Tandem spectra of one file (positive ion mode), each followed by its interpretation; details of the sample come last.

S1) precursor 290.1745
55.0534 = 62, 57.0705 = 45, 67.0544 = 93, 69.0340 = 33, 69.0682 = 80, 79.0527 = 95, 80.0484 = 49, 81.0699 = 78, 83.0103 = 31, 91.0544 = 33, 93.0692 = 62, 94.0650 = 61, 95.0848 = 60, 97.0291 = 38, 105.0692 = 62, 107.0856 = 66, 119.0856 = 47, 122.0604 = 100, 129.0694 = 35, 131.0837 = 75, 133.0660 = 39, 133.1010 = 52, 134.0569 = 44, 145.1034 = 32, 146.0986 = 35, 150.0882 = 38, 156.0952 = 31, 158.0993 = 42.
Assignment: Ion formula probably C17H24NO3+. (p = 0.59). Observed at 4.0 min.

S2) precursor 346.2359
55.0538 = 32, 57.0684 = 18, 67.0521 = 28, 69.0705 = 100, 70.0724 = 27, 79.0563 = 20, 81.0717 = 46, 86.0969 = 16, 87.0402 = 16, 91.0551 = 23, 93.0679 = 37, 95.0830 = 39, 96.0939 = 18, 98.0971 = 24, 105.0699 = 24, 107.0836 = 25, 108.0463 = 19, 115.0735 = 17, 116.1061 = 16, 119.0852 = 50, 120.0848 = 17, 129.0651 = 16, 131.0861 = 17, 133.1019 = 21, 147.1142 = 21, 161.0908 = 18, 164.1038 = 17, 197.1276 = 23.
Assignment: Ion formula probably C21H32NO3+. Much of the strong signal is not assigned to this ion. Observed at 4.0 min.

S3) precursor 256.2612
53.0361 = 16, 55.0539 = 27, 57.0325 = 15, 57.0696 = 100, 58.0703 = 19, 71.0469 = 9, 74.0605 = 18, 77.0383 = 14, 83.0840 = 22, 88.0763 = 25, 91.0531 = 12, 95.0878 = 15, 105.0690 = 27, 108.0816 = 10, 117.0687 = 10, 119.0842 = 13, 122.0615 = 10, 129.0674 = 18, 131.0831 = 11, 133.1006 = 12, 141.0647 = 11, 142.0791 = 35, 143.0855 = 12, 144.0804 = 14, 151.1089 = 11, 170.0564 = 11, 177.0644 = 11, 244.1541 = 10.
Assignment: Ion formula C16H34NO+; adduct and structure open. A better scan would help confirm this. Observed at 4.1 min.

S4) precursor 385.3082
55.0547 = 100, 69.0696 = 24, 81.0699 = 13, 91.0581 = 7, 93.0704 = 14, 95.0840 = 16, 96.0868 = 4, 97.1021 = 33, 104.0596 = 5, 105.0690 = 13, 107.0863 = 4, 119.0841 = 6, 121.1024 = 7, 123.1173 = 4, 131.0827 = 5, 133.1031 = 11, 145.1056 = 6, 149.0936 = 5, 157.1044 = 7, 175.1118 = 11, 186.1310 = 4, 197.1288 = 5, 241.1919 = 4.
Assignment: Likely formula C26H40O2 ([M+H]+, ion C26H41O2+). (p = 0.86). Observed at 4.1 min.

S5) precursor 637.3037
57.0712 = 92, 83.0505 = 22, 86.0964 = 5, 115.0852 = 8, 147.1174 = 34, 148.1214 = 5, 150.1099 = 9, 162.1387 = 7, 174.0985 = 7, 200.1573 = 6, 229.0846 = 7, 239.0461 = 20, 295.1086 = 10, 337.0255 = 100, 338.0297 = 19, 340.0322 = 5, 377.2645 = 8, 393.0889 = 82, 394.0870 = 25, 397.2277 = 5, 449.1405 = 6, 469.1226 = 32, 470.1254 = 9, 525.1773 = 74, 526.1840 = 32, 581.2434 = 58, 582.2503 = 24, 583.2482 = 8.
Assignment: Likely formula C33H50O8P2 ([M+H]+, ion C33H51O8P2+). (p = 0.75). Observed at 4.2 min.
Candidates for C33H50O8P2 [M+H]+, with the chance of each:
- CC(C)(C)c1ccc(OP2(=O)OCC3(CO2)COP(=O)(Oc2ccc(C(C)(C)C)cc2C(C)(C)C)OC3)c(C(C)(C)C)c1: 48%
- something else: 52%

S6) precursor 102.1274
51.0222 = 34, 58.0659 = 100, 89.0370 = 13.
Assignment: Likely formula C6H15N ([M+H]+, ion C6H16N+). Class: Organonitrogen compounds. (p = 0.96). Observed at 4.3 min.
Candidates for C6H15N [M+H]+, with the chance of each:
- Triethylamine, CCN(CC)CC: 30%
- 1,3-Dimethylbutylamine, CC(C)CC(C)N: 12%
- Dipropylamine, CCCNCCC: 11%
- N,N-dimethylbutylamine, CCCCN(C)C: 7%
- something else: 40%

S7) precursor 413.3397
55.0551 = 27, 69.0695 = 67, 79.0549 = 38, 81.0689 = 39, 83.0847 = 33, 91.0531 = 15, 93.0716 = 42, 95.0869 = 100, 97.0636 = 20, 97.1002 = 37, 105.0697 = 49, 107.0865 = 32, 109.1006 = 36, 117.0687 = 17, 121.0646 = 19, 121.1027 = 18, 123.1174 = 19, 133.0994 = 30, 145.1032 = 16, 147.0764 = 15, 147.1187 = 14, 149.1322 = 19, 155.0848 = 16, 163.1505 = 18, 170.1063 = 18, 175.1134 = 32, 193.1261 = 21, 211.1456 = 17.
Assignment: Ion formula probably C28H45O2+. (p = 0.85). Observed at 4.3 min.
Candidates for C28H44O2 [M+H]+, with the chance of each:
- 1alpha-hydroxyvitamin D2, C=C1C(=CC=C2CCCC3(C)C2CCC3C(C)C=CC(C)C(C)C)CC(O)CC1O: 46%
- something else: 54%

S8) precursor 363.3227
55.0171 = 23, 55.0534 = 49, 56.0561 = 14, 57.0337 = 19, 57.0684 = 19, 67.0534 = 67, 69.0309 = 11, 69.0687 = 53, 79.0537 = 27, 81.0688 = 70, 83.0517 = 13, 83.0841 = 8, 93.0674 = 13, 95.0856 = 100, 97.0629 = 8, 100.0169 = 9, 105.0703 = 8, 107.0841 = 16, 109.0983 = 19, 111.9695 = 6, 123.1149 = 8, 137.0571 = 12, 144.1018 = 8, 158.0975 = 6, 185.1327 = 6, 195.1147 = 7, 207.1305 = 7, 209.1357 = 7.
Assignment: A weak lead: FA 24:2;O, C24H44O3, [M+H-H2O]+. A better scan would help confirm this. (p = 0.78). Observed at 4.4 min.

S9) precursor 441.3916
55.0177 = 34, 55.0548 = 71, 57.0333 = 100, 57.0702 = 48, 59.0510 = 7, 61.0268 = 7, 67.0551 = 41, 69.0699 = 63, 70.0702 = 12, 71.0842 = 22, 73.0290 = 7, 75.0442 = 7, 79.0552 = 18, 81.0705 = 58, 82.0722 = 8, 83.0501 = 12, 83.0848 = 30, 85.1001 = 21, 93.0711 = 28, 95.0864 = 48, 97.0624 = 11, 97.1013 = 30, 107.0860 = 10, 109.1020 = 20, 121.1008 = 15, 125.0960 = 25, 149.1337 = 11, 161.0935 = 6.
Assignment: Likely the lipid MG 24:1 (C27H52O4, [M+H]+). (p = 0.75). Observed at 4.4 min.

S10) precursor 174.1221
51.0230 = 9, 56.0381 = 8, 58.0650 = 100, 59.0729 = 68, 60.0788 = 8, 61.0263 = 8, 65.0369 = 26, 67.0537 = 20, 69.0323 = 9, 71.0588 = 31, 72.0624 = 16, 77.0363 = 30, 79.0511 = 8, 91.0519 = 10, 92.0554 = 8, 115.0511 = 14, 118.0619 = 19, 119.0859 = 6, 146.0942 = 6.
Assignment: Ion formula probably C7H16N3O2+. A better scan would help confirm this. (p = 0.72). Observed at 4.5 min.

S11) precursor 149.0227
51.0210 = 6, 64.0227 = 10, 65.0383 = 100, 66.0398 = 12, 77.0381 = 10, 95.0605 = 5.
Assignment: Ion formula C8H5O3+; adduct and structure open. A better scan would help confirm this. (p = 0.98). Observed at 4.5 min.

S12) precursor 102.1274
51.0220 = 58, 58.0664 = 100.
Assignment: Likely formula C6H15N ([M+H]+, ion C6H16N+). Class: Organonitrogen compounds. (p = 0.98). Observed at 4.7 min.
Candidates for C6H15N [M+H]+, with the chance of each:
- Triethylamine, CCN(CC)CC: 28%
- 1,3-Dimethylbutylamine, CC(C)CC(C)N: 13%
- Dipropylamine, CCCNCCC: 11%
- N,N-dimethylbutylamine, CCCCN(C)C: 8%
- something else: 40%

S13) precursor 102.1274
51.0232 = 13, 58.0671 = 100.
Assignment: Ion formula C6H16N+; adduct and structure open. A better scan would help confirm this. Much of the strong signal is not assigned to this ion. Observed at 4.7 min.

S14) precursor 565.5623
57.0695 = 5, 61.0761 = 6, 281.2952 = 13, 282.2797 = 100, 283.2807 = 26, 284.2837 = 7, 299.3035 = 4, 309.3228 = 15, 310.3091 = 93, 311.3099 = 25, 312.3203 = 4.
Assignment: [M+H]+ of C36H72N2O2; probably N-[2-(hexadecanoylamino)ethyl]octadecanamide, CCCCCCCCCCCCCCCCCC(=O)NCCNC(=O)CCCCCCCCCCCCCCC or a near isomer. (p = 0.71). Observed at 4.8 min.
Candidates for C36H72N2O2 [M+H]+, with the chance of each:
- N-[2-(hexadecanoylamino)ethyl]octadecanamide, CCCCCCCCCCCCCCCCCC(=O)NCCNC(=O)CCCCCCCCCCCCCCC: 71%
- something else: 29%

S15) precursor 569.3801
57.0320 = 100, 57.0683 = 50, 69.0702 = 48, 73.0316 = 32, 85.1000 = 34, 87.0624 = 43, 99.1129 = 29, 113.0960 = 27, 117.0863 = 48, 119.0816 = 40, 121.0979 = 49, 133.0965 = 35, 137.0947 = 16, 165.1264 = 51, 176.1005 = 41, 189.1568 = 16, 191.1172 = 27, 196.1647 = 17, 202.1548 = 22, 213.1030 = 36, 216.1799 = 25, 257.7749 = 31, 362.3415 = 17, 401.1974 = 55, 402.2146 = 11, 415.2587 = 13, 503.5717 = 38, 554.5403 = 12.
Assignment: Likely formula C30H58O6S ([M+Na]+, ion C30H58NaO6S+). This ion alone may not settle the call. (p = 0.86). Observed at 4.9 min.

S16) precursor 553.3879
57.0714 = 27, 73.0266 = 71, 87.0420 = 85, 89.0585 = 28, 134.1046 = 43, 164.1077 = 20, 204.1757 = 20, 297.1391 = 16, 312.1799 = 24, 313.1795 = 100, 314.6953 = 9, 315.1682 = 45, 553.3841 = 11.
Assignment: Ion formula probably C30H58NaO5S+. A better scan would help confirm this. Observed at 4.9 min.

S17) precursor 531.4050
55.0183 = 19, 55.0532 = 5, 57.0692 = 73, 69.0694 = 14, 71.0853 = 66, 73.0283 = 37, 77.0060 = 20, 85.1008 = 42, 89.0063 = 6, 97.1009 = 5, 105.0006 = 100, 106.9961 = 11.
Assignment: [M+H]+ of C30H58O5S; probably CCCCCCCCCCCCOC(=O)CCSCCC(=O)OCCCCCCC(O)CCCCC or a near isomer. Class: Carboxylic acids and derivatives. (p = 0.85). Observed at 5.0 min.
Candidates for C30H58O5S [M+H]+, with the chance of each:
- Didodecyl 3,3'-sulphinylbispropionate, CCCCCCCCCCCCOC(=O)CC[S+]([O-])CCC(=O)OCCCCCCCCCCCC: 30%
- CCCCCCCCCCCCOC(=O)CCSCCC(=O)OCCCCCCC(O)CCCCC: 5%
- CCCCCCCCCCCCOC(=O)CCSCC(O)C(=O)OCCCCCCCCCCCC: 4%
- CC(C)CCCCCCCCCOC(=O)CC[S+]([O-])CCC(=O)OCCCCCCCCCC(C)C (in silico): 3%
- CCCCCCCCCCCCOC(=O)CCSCCC(=O)OCCCCCCCCCCCCO (in silico): 3%
- something else: 55%

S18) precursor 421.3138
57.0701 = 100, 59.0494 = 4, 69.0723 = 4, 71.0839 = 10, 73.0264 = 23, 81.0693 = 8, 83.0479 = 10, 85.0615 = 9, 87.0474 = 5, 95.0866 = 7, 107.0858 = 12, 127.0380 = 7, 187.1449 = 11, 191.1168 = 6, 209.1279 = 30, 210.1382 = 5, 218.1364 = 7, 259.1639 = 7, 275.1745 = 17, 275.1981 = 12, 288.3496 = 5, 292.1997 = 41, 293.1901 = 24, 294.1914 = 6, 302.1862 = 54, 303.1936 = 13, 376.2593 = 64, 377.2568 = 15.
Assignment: Neutral losses: C2H7N to 376.2593. Low-mass fragments fit 107.0858 C8H11+, 95.0866 C7H11+, 57.0701 C4H9+. Observed at 5.0 min.

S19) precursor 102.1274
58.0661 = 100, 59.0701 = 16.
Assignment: Likely formula C6H15N ([M+H]+, ion C6H16N+). Class: Organonitrogen compounds. (p = 0.94). Observed at 5.1 min.
Candidates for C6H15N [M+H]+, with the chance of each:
- Triethylamine, CCN(CC)CC: 25%
- 1,3-Dimethylbutylamine, CC(C)CC(C)N: 8%
- Dipropylamine, CCCNCCC: 6%
- hexylamine, CCCCCCN: 6%
- something else: 55%

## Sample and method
Study organism: Marine sponges, algae and tunicates
Preparation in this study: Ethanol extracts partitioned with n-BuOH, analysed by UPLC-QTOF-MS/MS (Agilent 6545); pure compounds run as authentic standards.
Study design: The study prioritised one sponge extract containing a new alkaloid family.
Sample metadata: method: UPLC-QTOF MS/MS, Agilent 6545; material: marine sponge n-BuOH extract; extract: n-BuOH partition of EtOH extract
Data set: Marine Specimens Lab
